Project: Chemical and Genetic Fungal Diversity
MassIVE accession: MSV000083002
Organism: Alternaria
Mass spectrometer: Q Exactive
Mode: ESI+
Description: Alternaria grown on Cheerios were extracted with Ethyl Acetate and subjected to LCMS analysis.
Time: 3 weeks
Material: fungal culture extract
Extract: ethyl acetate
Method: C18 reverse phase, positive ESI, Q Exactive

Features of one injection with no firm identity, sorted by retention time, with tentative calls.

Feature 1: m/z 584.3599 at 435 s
strong (>30%): 109.0649 [C7H9O+] 137.0598 [C8H9O2+] 268.1698 [C18H22NO+] 293.2112 [C18H29O3+] 566.3465 [C34H48NO6+] 584.3550 [C34H50NO7+ (precursor)]
medium (5-30%): 67.0544 [C5H7+] 69.0700 [C5H9+] 81.0699 [C6H9+] 93.0699 [C7H9+] 95.0856 [C7H11+] 107.0856 [C8H11+] 165.1275 [C11H17O+] 275.2007 [C18H27O2+] 286.1802 [C18H24NO2+] 291.1956 [C18H27O3+] 410.1957 [C24H28NO5+] 428.2068 [C24H30NO6+] 432.2899 [C29H38NO2+] 446.2167 [C24H32NO7+] 530.3264 [C34H44NO4+] 548.3365 [C34H46NO5+]
Interpretation: Ion formula probably C34H50NO7+. (p = 0.77)

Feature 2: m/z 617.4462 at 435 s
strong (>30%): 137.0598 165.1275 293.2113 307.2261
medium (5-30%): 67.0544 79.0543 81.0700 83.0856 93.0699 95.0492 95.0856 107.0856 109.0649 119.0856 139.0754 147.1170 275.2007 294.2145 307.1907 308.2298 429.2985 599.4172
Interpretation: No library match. No confident formula. By mass alone: 165.1275 C11H17O+, 147.1170 C11H15+, 137.0598 C8H9O2+, 119.0856 C9H11+, 109.0649 C7H9O+, 107.0856 C8H11+, 95.0856 C7H11+, 95.0492 C6H7O+, 93.0699 C7H9+, 83.0856 C6H11+, 81.0700 C6H9+, 79.0543 C6H7+, 67.0544 C5H7+.

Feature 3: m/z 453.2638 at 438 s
strong (>30%): 91.0543 [C7H7+] 95.0856 [C7H11+] 237.0912 [C16H13O2+] 265.0861 [C17H13O3+] 375.2320 [C26H31O2+] 403.2269 [C27H31O3+]
medium (5-30%): 67.0544 [C5H7+] 69.0701 [C5H9+] 81.0699 [C6H9+] 83.0856 [C6H11+] 85.0648 [C5H9O+] 105.0700 [C8H9+] 107.0856 [C8H11+] 109.1013 [C8H13+] 209.0964 [C15H13O+] 219.0808 [C16H11O+] 221.0961 [C16H13O+] 385.2166 [C27H29O2+] 404.2302 421.2368 [C27H33O4+] 435.2481 453.2611 [C28H37O5+ (precursor)]
Interpretation: Ion formula probably C28H37O5+. (p = 0.79)

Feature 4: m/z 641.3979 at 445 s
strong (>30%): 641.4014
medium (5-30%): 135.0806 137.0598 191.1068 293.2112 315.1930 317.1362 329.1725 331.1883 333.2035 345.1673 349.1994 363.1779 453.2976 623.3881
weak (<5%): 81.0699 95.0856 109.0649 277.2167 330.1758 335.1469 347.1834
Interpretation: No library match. Candidate ion formulas, none certain: C31H58N2NaO10+ (score 0.73, explains 100%). If right, neutral C31H58N2O10, [M+Na]+. If C31H58N2NaO10+: peaks explained: 623.3881 C31H56N2NaO9+, 453.2976 C24H41N2O6+, 363.1779 C18H28NaO6+, 349.1994 C18H30NaO5+, 347.1834 C18H28NaO5+, 335.1469 C16H24NaO6+, 333.2035 C18H30NaO4+, 331.1883 C18H28NaO4+, 330.1758 C12H28NO9+, 315.1930 C18H28NaO3+, 293.2112 C18H29O3+, 277.2167 C18H29O2+, 191.1068 C12H15O2+, 137.0598 C8H9O2+, 135.0806 C9H11O+, 109.0649 C7H9O+, 95.0856 C7H11+, 81.0699 C6H9+. Losses from the precursor: H2O to 623.3881.

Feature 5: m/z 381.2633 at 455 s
strong (>30%): 109.0648 [C7H9O+] 137.0598 [C8H9O2+] 165.1274 [C11H17O+] 321.2422 [C20H33O3+]
medium (5-30%): 67.0543 [C5H7+] 69.0699 [C5H9+] 79.0542 [C6H7+] 81.0335 [C5H5O+] 81.0699 [C6H9+] 83.0855 [C6H11+] 93.0699 [C7H9+] 95.0492 [C6H7O+] 95.0855 [C7H11+] 105.0699 [C8H9+] 107.0855 [C8H11+] 119.0854 [C9H11+] 145.1012 [C11H13+] 147.1168 [C11H15+] 275.2004 [C18H27O2+] 282.2791 283.2827 322.2457
Interpretation: C22H37O5+; most likely C22H36O5 as [M+H]+. No structure assigned. (p = 0.71)

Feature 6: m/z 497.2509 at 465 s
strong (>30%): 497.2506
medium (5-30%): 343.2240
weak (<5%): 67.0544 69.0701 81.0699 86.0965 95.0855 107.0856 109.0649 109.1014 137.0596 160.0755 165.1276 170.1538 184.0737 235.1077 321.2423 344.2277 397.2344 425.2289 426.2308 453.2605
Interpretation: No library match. Candidate ion formulas, none certain: C25H41N2O4S2+ (score 0.48, explains 97%). By mass alone: 170.1538 C10H20NO+, 165.1276 C11H17O+, 109.0649 C7H9O+, 107.0856 C8H11+, 95.0855 C7H11+, 86.0965 C5H12N+, 81.0699 C6H9+, 69.0701 C5H9+.

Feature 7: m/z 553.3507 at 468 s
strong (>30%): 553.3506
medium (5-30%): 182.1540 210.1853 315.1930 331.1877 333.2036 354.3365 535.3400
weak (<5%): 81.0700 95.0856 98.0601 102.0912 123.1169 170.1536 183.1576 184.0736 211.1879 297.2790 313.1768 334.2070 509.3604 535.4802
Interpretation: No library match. No confident formula. Losses from the precursor: H2O to 535.3400. By mass alone: 170.1536 C10H20NO+, 123.1169 C9H15+, 102.0912 C5H12NO+, 98.0601 C5H8NO+, 95.0856 C7H11+, 81.0700 C6H9+.

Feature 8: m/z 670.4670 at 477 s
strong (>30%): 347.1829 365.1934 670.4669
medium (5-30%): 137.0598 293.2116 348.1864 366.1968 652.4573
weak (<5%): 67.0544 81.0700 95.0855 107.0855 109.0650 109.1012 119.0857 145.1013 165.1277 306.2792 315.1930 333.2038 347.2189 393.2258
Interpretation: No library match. No confident formula. By mass alone: 137.0598 C8H9O2+, 81.0700 C6H9+.

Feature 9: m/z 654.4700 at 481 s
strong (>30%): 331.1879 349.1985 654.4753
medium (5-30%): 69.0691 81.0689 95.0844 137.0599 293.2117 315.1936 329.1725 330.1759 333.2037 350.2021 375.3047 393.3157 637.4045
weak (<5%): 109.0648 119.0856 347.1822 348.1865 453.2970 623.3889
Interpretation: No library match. No confident formula. By mass alone: 137.0599 C8H9O2+, 119.0856 C9H11+, 109.0648 C7H9O+.

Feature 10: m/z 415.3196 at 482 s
strong (>30%): 58.0654 119.0856 [C9H11+] 415.3214 [C27H43O3+ (precursor)]
medium (5-30%): 55.0546 [C4H7+] 57.0702 [C4H9+] 67.0544 [C5H7+] 69.0700 [C5H9+] 81.0699 [C6H9+] 83.0856 [C6H11+] 87.0441 [C4H7O2+] 93.0700 [C7H9+] 95.0856 [C7H11+] 105.0699 [C8H9+] 109.1012 [C8H13+] 149.0744 171.1492 200.0920 214.1077 256.1808 271.2059 [C19H27O+] 312.1706 398.2690
Interpretation: Ion formula probably C27H43O3+. A better scan would help confirm this. (p = 0.81)

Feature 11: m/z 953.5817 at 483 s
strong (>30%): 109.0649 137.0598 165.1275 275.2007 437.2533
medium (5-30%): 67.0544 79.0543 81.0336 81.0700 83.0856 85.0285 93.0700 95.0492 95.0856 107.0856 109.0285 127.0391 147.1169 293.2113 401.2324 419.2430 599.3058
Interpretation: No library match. No confident formula. By mass alone: 165.1275 C11H17O+, 147.1169 C11H15+, 137.0598 C8H9O2+, 127.0391 C6H7O3+, 109.0649 C7H9O+, 109.0285 C6H5O2+, 107.0856 C8H11+, 95.0856 C7H11+, 95.0492 C6H7O+, 93.0700 C7H9+, 85.0285 C4H5O2+, 83.0856 C6H11+, 81.0700 C6H9+, 81.0336 C5H5O+, 79.0543 C6H7+, 67.0544 C5H7+.

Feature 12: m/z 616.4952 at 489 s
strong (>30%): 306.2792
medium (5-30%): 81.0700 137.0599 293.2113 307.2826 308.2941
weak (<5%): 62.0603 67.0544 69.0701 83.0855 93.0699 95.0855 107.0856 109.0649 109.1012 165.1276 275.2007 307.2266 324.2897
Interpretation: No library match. Candidate ion formulas, none certain: C38H66NO5+ (score 0.55, explains 92%). If right, neutral C38H62O5, [M+NH4]+. If C38H66NO5+: fragments: 308.2941 C20H38NO+, 307.2266 C19H31O3+, 306.2792 C20H36NO+, 293.2113 C18H29O3+, 165.1276 C11H17O+, 137.0599 C8H9O2+, 95.0855 C7H11+, 81.0700 C6H9+.

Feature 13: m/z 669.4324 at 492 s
strong (>30%): 333.2036 [C18H30NaO4+] 373.1987 [C20H30NaO5+] 391.2092 [C20H32NaO6+] 609.4116 [C36H58NaO6+] 669.4361 [C38H62NaO8+ (precursor)]
medium (5-30%): 67.0544 [C5H7+] 81.0699 [C6H9+] 95.0856 [C7H11+] 137.0597 [C8H9O2+] 293.2108 [C18H29O3+] 313.1775 [C18H26NaO3+] 315.1931 [C18H28NaO3+] 316.1958 331.1883 [C18H28NaO4+] 334.2072 345.1671 [C18H26NaO5+] 359.2191 [C20H32NaO4+] 363.1778 [C18H28NaO6+] 392.2124 591.4020 [C36H56NaO5+] 610.4152 651.4216 [C38H60NaO7+]
Interpretation: Ion formula probably C38H62NaO8+. A better scan would help confirm this. (p = 0.77)

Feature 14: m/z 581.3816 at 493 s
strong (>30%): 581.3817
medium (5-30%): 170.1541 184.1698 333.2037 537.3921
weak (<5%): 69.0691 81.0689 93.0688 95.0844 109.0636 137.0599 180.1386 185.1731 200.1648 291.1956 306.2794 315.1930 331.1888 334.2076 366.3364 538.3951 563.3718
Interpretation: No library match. No confident formula. Losses from the precursor: CO2 to 537.3921. By mass alone: 170.1541 C10H20NO+, 137.0599 C8H9O2+.

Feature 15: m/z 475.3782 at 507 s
strong (>30%): 109.0649 [C7H9O+] 137.0598 [C8H9O2+] 161.0962 [C11H13O+] 475.3806 [C30H51O4+ (precursor)]
medium (5-30%): 57.0702 [C4H9+] 79.0543 [C6H7+] 81.0700 [C6H9+] 85.0648 [C5H9O+] 91.0542 [C7H7+] 93.0699 [C7H9+] 95.0856 [C7H11+] 97.0649 [C6H9O+] 119.0856 [C9H11+] 121.0649 [C8H9O+] 133.1013 137.0960 [C9H13O+] 143.0857 [C11H11+] 147.0806 [C10H11O+] 155.0703 [C8H11O3+] 271.1695 289.1801 [C18H25O3+] 307.1903 [C18H27O4+]
Interpretation: Ion formula probably C30H51O4+. (p = 0.84)

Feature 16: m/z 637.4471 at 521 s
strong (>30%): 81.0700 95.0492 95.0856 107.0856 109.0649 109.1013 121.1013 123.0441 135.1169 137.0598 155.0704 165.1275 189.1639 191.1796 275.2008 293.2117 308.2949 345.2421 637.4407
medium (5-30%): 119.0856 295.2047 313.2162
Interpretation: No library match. No confident formula. By mass alone: 165.1275 C11H17O+, 155.0704 C8H11O3+, 137.0598 C8H9O2+, 135.1169 C10H15+, 123.0441 C7H7O2+, 119.0856 C9H11+, 109.1013 C8H13+, 109.0649 C7H9O+, 107.0856 C8H11+, 95.0856 C7H11+, 95.0492 C6H7O+, 81.0700 C6H9+.

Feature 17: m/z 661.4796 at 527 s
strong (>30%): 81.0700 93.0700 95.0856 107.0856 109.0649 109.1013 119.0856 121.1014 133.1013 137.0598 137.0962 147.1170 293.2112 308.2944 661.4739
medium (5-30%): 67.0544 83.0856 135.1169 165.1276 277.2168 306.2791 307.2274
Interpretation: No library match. Candidate ion formulas, none certain: C38H65N2O7+ (score 0.36, explains 100%). By mass alone: 165.1276 C11H17O+, 147.1170 C11H15+, 137.0962 C9H13O+, 137.0598 C8H9O2+, 135.1169 C10H15+, 119.0856 C9H11+, 109.1013 C8H13+, 109.0649 C7H9O+, 107.0856 C8H11+, 95.0856 C7H11+, 93.0700 C7H9+, 83.0856 C6H11+, 81.0700 C6H9+, 67.0544 C5H7+.

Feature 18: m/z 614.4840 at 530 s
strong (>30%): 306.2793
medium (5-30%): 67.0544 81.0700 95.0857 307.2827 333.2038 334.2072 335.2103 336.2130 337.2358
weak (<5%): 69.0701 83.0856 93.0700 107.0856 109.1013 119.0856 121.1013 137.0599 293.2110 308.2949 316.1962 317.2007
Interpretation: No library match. No confident formula. By mass alone: 95.0857 C7H11+, 81.0700 C6H9+, 67.0544 C5H7+.

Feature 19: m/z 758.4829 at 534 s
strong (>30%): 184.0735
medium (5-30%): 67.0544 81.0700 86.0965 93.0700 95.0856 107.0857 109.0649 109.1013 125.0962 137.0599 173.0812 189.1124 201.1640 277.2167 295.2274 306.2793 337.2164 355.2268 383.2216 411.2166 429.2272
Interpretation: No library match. Candidate ion formulas, none certain: C43H68NO10+ (score 0.36, explains 100%). By mass alone: 173.0812 C8H13O4+, 137.0599 C8H9O2+, 125.0962 C8H13O+, 109.1013 C8H13+, 109.0649 C7H9O+, 107.0857 C8H11+, 95.0856 C7H11+, 93.0700 C7H9+, 86.0965 C5H12N+, 81.0700 C6H9+, 67.0544 C5H7+.

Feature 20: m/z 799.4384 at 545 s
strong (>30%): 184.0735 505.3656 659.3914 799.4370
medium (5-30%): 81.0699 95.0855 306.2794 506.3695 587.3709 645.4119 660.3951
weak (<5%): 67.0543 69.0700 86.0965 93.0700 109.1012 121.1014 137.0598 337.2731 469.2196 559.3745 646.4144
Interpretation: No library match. No confident formula. By mass alone: 109.1012 C8H13+, 95.0855 C7H11+, 86.0965 C5H12N+, 81.0699 C6H9+, 67.0543 C5H7+.

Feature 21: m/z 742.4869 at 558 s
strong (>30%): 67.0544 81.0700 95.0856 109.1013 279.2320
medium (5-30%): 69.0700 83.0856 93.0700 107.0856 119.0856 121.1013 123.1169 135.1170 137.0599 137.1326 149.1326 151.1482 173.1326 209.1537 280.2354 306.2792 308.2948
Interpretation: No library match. Candidate ion formulas, none certain: C36H73NO12P+ (score 0.46, explains 97%). By mass alone: 173.1326 C13H17+, 151.1482 C11H19+, 149.1326 C11H17+, 137.1326 C10H17+, 137.0599 C8H9O2+, 135.1170 C10H15+, 123.1169 C9H15+, 119.0856 C9H11+, 109.1013 C8H13+, 107.0856 C8H11+, 95.0856 C7H11+, 93.0700 C7H9+, 83.0856 C6H11+, 81.0700 C6H9+, 69.0700 C5H9+, 67.0544 C5H7+.

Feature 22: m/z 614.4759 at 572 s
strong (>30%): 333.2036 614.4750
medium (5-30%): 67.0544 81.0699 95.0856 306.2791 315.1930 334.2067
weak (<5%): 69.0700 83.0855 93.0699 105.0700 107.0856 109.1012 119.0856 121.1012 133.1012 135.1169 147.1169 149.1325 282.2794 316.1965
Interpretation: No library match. No confident formula. By mass alone: 109.1012 C8H13+, 95.0856 C7H11+, 81.0699 C6H9+, 67.0544 C5H7+.

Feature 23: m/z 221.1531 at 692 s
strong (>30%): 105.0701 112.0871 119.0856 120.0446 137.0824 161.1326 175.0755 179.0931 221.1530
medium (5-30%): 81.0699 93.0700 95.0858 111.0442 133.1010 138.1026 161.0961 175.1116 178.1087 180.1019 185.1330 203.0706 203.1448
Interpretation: Ion formula probably C14H21O2+.

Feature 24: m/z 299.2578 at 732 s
strong (>30%): 81.0700 [C6H9+] 259.0601
medium (5-30%): 57.0702 [C4H9+] 62.0603 67.0545 [C5H7+] 69.0700 [C5H9+] 71.0856 [C5H11+] 83.0856 [C6H11+] 95.0856 [C7H11+] 97.1013 [C7H13+] 99.0806 [C6H11O+] 109.1012 [C8H13+] 121.1012 123.1167 [C9H15+] 147.1170 [C11H15+] 234.9215 245.2265 [C18H29+] 253.8804 257.2670 263.2371 [C18H31O+] 276.8970 299.2583 [C18H35O3+ (precursor)]
Interpretation: The ion is C18H35O3+. (p = 1.00)
